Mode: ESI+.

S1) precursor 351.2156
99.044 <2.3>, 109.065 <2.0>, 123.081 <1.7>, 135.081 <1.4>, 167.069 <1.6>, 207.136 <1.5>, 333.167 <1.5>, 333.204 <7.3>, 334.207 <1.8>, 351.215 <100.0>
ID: Ion C18H32NaO5+, likely [M+Na]+ of C18H32O5; structure open. A better scan would help confirm this. Elutes at 145 s.
Assigned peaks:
- 351.215 precursor
- 333.204 C18H30NaO4+ (loss of H2O)
- 207.136 C11H20NaO2+
- 167.069 C7H12NaO3+
- 109.065 C7H9O+
- 99.044 C5H7O2+

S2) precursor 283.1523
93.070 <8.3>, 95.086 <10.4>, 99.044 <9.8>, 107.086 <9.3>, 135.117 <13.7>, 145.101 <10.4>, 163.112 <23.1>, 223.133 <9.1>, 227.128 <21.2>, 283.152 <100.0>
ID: Formula candidates: C15H23O5+ 0.77. Assuming C15H23O5+: fragments: 227.128 C12H19O4+, 223.133 C13H19O3+, 163.112 C11H15O+, 145.101 C11H13+, 135.117 C10H15+, 107.086 C8H11+, 99.044 C5H7O2+, 95.086 C7H11+, 93.070 C7H9+. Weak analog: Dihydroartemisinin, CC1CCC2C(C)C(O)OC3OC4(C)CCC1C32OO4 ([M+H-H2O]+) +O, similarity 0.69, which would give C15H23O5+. Elutes at 145 s.

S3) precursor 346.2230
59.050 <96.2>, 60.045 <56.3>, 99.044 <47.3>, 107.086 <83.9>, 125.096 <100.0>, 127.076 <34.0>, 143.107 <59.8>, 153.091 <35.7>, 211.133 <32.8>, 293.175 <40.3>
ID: Ion formula probably C17H32NO6+. Elutes at 146 s.
Assigned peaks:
- 293.175 C17H25O4+ (loss of 2 H2O + NH3)
- 211.133 C12H19O3+
- 153.091 C9H13O2+
- 143.107 C8H15O2+
- 127.076 C7H11O2+
- 107.086 C8H11+
- 99.044 C5H7O2+
- 59.050 C3H7O+

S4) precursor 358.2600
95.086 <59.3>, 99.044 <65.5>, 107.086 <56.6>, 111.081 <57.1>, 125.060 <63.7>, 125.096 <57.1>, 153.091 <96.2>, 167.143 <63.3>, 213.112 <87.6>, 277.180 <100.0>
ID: Ion C19H36NO5+, likely [M+NH4]+ of C19H32O5; structure open. Elutes at 146 s.
Assigned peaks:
- 277.180 C17H25O3+ (loss of C2H11NO2)
- 213.112 C11H17O4+
- 167.143 C11H19O+
- 153.091 C9H13O2+
- 125.060 C7H9O2+
- 111.081 C7H11O+
- 107.086 C8H11+
- 99.044 C5H7O2+
- 95.086 C7H11+

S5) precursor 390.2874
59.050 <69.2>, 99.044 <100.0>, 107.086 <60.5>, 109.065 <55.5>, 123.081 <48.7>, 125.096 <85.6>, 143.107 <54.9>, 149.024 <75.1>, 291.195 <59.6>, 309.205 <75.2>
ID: Ion formula probably C20H40NO6+. A better scan would help confirm this. Elutes at 146 s.
Assigned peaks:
- 309.205 C18H29O4+ (loss of C2H11NO2)
- 291.195 C18H27O3+ (loss of C2H13NO3)
- 149.024 C8H5O3+
- 143.107 C8H15O2+
- 109.065 C7H9O+
- 107.086 C8H11+
- 99.044 C5H7O2+
- 59.050 C3H7O+

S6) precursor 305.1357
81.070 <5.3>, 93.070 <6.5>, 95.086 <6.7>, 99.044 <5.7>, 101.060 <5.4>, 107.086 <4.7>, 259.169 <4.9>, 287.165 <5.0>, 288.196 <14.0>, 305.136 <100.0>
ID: Ion C15H22NaO5+, likely [M+Na]+ of C15H22O5; structure open. Elutes at 147 s.
Assigned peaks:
- 305.136 precursor
- 107.086 C8H11+
- 101.060 C5H9O2+
- 99.044 C5H7O2+
- 95.086 C7H11+
- 93.070 C7H9+
- 81.070 C6H9+

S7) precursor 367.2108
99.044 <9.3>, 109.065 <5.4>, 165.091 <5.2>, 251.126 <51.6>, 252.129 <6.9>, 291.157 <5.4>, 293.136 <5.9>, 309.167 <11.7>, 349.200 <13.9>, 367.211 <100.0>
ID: Reads as magnesium adduct ion (MgC16H36O5Cl+). Elutes at 147 s.

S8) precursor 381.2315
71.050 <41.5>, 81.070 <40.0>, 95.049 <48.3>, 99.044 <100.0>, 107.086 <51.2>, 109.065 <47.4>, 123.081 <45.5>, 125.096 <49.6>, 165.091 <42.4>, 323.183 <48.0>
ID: Fragments with one fitting formula: 107.086 C8H11+, 81.070 C6H9+. Elutes at 148 s.

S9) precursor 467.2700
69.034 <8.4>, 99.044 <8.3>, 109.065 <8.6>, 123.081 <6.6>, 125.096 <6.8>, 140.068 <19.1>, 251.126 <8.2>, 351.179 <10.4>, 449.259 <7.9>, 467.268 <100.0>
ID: Precursor loses H2O to 449.259. Formula candidates: C23H39N4O4S+ 0.13. Elutes at 148 s.

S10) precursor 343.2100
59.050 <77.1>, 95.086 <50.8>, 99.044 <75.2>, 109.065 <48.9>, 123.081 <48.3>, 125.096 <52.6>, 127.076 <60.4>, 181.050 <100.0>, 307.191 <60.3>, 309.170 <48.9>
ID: Ion C18H31O6+, likely [M+H]+ of C18H30O6; structure open. Elutes at 149 s.
Assigned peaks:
- 309.170 C17H25O5+ (loss of CH6O)
- 307.191 C18H27O4+ (loss of 2 H2O)
- 181.050 C9H9O4+
- 127.076 C7H11O2+
- 109.065 C7H9O+
- 99.044 C5H7O2+
- 95.086 C7H11+
- 59.050 C3H7O+

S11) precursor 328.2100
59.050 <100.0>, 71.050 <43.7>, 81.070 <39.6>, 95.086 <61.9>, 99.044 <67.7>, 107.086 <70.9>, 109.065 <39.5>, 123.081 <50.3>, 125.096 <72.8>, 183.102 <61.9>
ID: Ion formula probably C17H30NO5+. Another ion of the same compound would help confirm this. Elutes at 149 s.
Assigned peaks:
- 183.102 C10H15O3+
- 109.065 C7H9O+
- 107.086 C8H11+
- 99.044 C5H7O2+
- 95.086 C7H11+
- 81.070 C6H9+
- 71.050 C4H7O+
- 59.050 C3H7O+

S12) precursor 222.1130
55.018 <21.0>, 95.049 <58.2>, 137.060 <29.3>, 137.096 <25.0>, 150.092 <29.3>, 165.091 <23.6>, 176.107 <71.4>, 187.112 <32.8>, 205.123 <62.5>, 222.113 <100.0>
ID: Ion C12H16NO3+, likely [M+H]+ of C12H15NO3; structure open. Elutes at 149 s.
Assigned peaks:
- 222.113 precursor
- 176.107 C11H14NO+ (loss of CH2O2)
- 165.091 C10H13O2+ (loss of C2H3NO)
- 150.092 C9H12NO+ (loss of C3H4O2)
- 137.096 C9H13O+ (loss of C3H3NO2)
- 137.060 C8H9O2+ (loss of C4H7NO)
- 95.049 C6H7O+
- 55.018 C3H3O+
Structure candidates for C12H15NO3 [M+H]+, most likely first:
- Metaxalone, Cc1cc(C)cc(OCC2CN=C(O)O2)c1, p=0.06
- Uncinine, CC(C)=C1C=C(CN2CCCC2=O)C(=O)O1, p=0.05
- something else, p=0.89

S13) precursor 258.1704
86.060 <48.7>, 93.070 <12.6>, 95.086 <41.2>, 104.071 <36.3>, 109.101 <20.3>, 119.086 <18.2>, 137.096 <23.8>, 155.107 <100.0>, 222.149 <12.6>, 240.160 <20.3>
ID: Ion C13H24NO4+, likely [M+H]+ of C13H23NO4; structure open. Elutes at 150 s.
Assigned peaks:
- 240.160 C13H22NO3+ (loss of H2O)
- 222.149 C13H20NO2+ (loss of 2 H2O)
- 155.107 C9H15O2+
- 137.096 C9H13O+
- 119.086 C9H11+
- 109.101 C8H13+
- 104.071 C4H10NO2+
- 95.086 C7H11+
- 93.070 C7H9+
- 86.060 C4H8NO+

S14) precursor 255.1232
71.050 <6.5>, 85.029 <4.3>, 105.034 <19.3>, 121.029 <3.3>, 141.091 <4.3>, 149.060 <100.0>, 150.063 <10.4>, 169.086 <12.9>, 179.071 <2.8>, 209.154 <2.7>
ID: [M+H]+ of C13H18O5; best candidate, uncertain: 2-[2-(2-hydroxyethoxy)ethoxy]ethyl benzoate, O=C(OCCOCCOCCO)c1ccccc1. Likely class: Benzene and substituted derivatives. Elutes at 150 s.
Assigned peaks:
- 169.086 C9H13O3+ (loss of C4H6O2)
- 149.060 C9H9O2+
- 141.091 C8H13O2+
- 105.034 C7H5O+
- 85.029 C4H5O2+
- 71.050 C4H7O+
Structure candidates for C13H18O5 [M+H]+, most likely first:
- 2-[2-(2-hydroxyethoxy)ethoxy]ethyl benzoate, O=C(OCCOCCOCCO)c1ccccc1, p=0.62
- something else, p=0.38

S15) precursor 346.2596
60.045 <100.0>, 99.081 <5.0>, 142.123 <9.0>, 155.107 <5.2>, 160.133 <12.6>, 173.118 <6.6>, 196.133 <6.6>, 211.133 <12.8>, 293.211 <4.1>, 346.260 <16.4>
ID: Ion formula probably C18H36NO5+. A better scan would help confirm this. Elutes at 150 s.
Assigned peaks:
- 346.260 precursor
- 293.211 C18H29O3+ (loss of 2 H2O + NH3)
- 173.118 C9H17O3+
- 160.133 C8H18NO2+
- 155.107 C9H15O2+
- 99.081 C6H11O+

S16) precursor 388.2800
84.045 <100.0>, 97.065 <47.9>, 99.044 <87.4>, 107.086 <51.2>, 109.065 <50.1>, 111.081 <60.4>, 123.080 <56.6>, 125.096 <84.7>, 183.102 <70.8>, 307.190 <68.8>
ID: Fragments with one fitting formula: 107.086 C8H11+, 84.045 C4H6NO+. Often a marker: 84.045 (glutamate or glutamine fragment); isomers are possible. Formula candidates: C19H38N3O5+ 0.29. Elutes at 151 s.

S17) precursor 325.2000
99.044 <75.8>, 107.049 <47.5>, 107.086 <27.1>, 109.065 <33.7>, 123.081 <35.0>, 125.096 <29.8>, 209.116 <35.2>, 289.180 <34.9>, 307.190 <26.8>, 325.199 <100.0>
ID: Ion formula C18H29O5+; adduct and structure open. A better scan would help confirm this. Elutes at 151 s.
Assigned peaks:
- 325.199 precursor
- 307.190 C18H27O4+ (loss of H2O)
- 289.180 C18H25O3+ (loss of 2 H2O)
- 109.065 C7H9O+
- 107.086 C8H11+
- 107.049 C7H7O+
- 99.044 C5H7O2+

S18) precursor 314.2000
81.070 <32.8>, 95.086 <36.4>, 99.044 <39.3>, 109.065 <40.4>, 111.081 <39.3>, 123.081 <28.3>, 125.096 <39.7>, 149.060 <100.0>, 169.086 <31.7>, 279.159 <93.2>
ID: Fragments with one fitting formula: 95.086 C7H11+, 81.070 C6H9+. Elutes at 152 s.

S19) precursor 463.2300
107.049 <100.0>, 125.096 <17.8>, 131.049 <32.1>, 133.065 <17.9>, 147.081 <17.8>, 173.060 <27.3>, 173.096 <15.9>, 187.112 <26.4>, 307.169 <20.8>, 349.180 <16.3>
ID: Ion formula probably C25H35O8+. A better scan would help confirm this. Elutes at 152 s.
Assigned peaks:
- 349.180 C23H25O3+
- 187.112 C13H15O+
- 173.096 C12H13O+
- 173.060 C11H9O2+
- 147.081 C10H11O+
- 133.065 C9H9O+
- 131.049 C9H7O+
- 107.049 C7H7O+

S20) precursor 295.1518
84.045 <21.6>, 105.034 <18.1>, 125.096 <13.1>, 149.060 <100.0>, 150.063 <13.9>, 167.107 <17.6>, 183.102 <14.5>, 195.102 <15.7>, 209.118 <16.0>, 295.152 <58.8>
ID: Ion C16H23O5+, likely [M+H]+ of C16H22O5; structure open. Likely class: Benzene and substituted derivatives. Elutes at 152 s.
Assigned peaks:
- 295.152 precursor
- 209.118 C12H17O3+ (loss of C4H6O2)
- 195.102 C11H15O3+
- 183.102 C10H15O3+
- 167.107 C10H15O2+
- 149.060 C9H9O2+
- 105.034 C7H5O+
Structure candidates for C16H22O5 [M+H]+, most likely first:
- 2-[2-(2-prop-2-enoxyethoxy)ethoxy]ethyl benzoate, C=CCOCCOCCOCCOC(=O)c1ccccc1, p=0.11
- something else, p=0.89

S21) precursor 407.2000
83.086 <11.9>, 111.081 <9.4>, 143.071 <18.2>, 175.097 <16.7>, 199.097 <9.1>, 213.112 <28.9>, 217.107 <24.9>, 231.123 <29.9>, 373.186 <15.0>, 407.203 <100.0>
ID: Ion formula probably C16H28N6NaO5+. The call may need more than this one scan. Elutes at 152 s.
Assigned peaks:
- 407.203 precursor
- 143.071 C7H11O3+
- 111.081 C7H11O+
- 83.086 C6H11+

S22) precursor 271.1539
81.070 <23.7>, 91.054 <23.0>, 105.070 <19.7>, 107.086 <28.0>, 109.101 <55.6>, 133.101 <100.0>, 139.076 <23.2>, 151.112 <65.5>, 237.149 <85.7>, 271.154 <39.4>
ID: Ion formula probably C14H23O5+. A better scan would help confirm this. Elutes at 153 s.
Assigned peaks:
- 271.154 precursor
- 151.112 C10H15O+
- 139.076 C8H11O2+
- 133.101 C10H13+
- 109.101 C8H13+
- 107.086 C8H11+
- 105.070 C8H9+
- 91.054 C7H7+
- 81.070 C6H9+

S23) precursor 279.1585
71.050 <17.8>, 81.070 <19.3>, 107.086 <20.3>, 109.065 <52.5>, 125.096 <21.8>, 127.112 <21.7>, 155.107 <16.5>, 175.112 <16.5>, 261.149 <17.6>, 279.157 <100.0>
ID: Ion formula C16H23O4+; adduct and structure open. A better scan would help confirm this. Elutes at 153 s.
Assigned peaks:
- 279.157 precursor
- 261.149 C16H21O3+ (loss of H2O)
- 175.112 C12H15O+
- 155.107 C9H15O2+
- 127.112 C8H15O+
- 109.065 C7H9O+
- 107.086 C8H11+
- 81.070 C6H9+
- 71.050 C4H7O+

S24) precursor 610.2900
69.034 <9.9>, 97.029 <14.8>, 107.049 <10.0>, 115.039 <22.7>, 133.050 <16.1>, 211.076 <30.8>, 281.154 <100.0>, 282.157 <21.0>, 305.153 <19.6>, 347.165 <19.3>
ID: Tentatively Aceroside III, OCC1(O)COC(OCC2OC(OC3CCCCc4ccc(O)c(c4)Oc4ccc(cc4)CC3)C(O)C(O)C2O)C1O or a related isomer (C30H40O12, [M+NH4]+). Elutes at 154 s.
Assigned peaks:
- 305.153 C21H21O2+
- 281.154 C19H21O2+
- 211.076 C14H11O2+
- 133.050 C5H9O4+
- 115.039 C5H7O3+
- 107.049 C7H7O+
- 97.029 C5H5O2+
- 69.034 C4H5O+
Structure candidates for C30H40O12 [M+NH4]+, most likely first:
- Aceroside III, OCC1(O)COC(OCC2OC(OC3CCCCc4ccc(O)c(c4)Oc4ccc(cc4)CC3)C(O)C(O)C2O)C1O, p=0.34
- OCC1(O)COC(OCC2OC(OC3CCCCc4ccc(O)c(c4)Oc4cccc(c4)CC3)C(O)C(O)C2O)C1O, p=0.13
- something else, p=0.53

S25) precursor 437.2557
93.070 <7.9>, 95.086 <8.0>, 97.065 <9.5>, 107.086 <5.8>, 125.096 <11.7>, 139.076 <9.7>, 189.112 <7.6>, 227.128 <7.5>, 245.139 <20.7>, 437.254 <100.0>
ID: Ion formula probably C24H38NO4S+. The selected precursor is its M+1 isotope peak. Elutes at 155 s.

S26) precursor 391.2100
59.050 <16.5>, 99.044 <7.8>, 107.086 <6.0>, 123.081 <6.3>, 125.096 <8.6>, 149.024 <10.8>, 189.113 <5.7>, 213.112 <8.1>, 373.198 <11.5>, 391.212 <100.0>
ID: Ion formula probably C22H31O6+. A better scan would help confirm this. Elutes at 155 s.
Assigned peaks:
- 391.212 precursor
- 213.112 C11H17O4+
- 189.113 C9H17O4+
- 149.024 C8H5O3+
- 107.086 C8H11+
- 99.044 C5H7O2+
- 59.050 C3H7O+

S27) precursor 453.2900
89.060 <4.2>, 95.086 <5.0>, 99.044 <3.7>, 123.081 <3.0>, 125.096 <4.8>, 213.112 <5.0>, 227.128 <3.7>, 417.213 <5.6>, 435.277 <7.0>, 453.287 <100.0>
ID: Fragments with one fitting formula: 95.086 C7H11+, 89.060 C4H9O2+. Often a marker: 89.060 (polyethylene glycol unit); isomers are possible. Elutes at 155 s.

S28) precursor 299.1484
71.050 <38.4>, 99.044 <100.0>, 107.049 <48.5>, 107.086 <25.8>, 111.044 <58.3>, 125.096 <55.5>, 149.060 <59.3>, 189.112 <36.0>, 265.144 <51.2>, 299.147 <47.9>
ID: Ion C15H23O6+, likely [M+H]+ of C15H22O6; structure open. Elutes at 155 s.
Assigned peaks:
- 299.147 precursor
- 189.112 C9H17O4+
- 149.060 C9H9O2+
- 111.044 C6H7O2+
- 107.086 C8H11+
- 107.049 C7H7O+
- 99.044 C5H7O2+
- 71.050 C4H7O+

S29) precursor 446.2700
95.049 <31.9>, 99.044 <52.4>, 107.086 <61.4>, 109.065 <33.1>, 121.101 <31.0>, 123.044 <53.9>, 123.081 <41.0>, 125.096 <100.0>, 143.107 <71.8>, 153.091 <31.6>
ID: Fragments with one fitting formula: 107.086 C8H11+. Formula candidates: C29H36NO3+ 0.38. Elutes at 156 s.

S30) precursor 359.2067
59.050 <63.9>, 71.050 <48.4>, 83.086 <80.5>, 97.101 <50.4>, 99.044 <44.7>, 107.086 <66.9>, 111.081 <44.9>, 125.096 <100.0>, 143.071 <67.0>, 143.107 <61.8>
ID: Ion C18H31O7+, likely [M+H]+ of C18H30O7; structure open. Elutes at 156 s.
Assigned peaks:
- 143.107 C8H15O2+
- 143.071 C7H11O3+
- 111.081 C7H11O+
- 107.086 C8H11+
- 99.044 C5H7O2+
- 97.101 C7H13+
- 83.086 C6H11+
- 71.050 C4H7O+
- 59.050 C3H7O+

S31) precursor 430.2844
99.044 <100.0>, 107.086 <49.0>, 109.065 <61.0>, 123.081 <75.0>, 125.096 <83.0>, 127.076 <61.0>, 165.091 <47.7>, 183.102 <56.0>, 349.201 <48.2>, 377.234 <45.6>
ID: Fragments with one fitting formula: 107.086 C8H11+. Elutes at 156 s.

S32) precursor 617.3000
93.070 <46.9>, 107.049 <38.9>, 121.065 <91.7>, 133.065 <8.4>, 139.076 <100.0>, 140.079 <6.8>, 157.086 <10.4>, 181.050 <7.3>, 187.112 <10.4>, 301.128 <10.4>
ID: Ion formula probably C33H45O11+. Elutes at 157 s.
Assigned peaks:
- 301.128 C14H21O7+
- 187.112 C13H15O+
- 181.050 C9H9O4+
- 157.086 C8H13O3+
- 139.076 C8H11O2+
- 133.065 C9H9O+
- 121.065 C8H9O+
- 107.049 C7H7O+
- 93.070 C7H9+

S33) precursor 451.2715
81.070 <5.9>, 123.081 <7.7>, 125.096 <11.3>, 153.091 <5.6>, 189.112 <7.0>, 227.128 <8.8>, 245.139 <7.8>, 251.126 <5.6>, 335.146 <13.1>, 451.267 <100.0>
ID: Ion formula probably C25H39O7+. A better scan would help confirm this. Elutes at 157 s.
Assigned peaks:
- 451.267 precursor
- 245.139 C12H21O5+
- 227.128 C12H19O4+
- 189.112 C9H17O4+
- 153.091 C9H13O2+
- 81.070 C6H9+

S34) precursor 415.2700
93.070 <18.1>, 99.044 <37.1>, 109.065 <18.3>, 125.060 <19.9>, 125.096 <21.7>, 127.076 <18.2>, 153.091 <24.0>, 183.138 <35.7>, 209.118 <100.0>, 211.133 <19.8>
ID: Formula candidates: C22H39O7+ 0.58; C23H35N4O3+ 0.09. If right, neutral C22H38O7, [M+H]+. Assuming C22H39O7+: assigned ions: 211.133 C12H19O3+, 209.118 C12H17O3+, 183.138 C11H19O2+, 153.091 C9H13O2+, 127.076 C7H11O2+, 125.060 C7H9O2+, 109.065 C7H9O+, 99.044 C5H7O2+, 93.070 C7H9+. Elutes at 158 s.

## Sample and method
Sample origin: Homo sapiens
Mass spectrometer: Q Exactive
This injection: method: C18 reverse phase, positive ESI, Q Exactive; extract: ethanol-water (9:1); material: arm skin swab; time: day 3
Tags: SEED, untargeted metabolomics, fecal
Repository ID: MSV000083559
